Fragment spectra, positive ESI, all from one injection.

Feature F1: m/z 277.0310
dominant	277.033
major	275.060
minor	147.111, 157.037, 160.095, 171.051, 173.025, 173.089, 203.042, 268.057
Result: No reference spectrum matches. No confident formula. It comes off at 0.3 min.

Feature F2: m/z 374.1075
dominant	147.043 [C9H7O2+]
minor	119.048 [C8H7O+], 148.046, 186.078, 211.105, 213.055 [C13H9O3+], 239.039 [C7H11O9+], 310.129, 317.061, 372.232
Result: Tentatively Coumaroyl + C6H9O8, O=C(C=Cc1ccc(O)cc1)OC(C(=O)O)C(O)C(O)C(O)C(=O)O or a related isomer (C15H16O10, [M+NH4]+). This ion alone may not settle the call. It comes off at 1.4 min.

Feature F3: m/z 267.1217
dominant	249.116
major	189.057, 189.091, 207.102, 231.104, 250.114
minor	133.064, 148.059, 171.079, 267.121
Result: Ion formula C14H19O5+; adduct and structure open. A better scan would help confirm this. Much of the strong signal is not assigned to this ion. It comes off at 2.0 min.

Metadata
Sample origin: Citrus medica
Instrument: maXis 4G
Study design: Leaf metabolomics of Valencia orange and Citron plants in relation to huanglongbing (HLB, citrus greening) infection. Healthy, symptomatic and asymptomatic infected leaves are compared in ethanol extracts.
Run details: strain: Citron; material: leaf; extract: ethanol
Title: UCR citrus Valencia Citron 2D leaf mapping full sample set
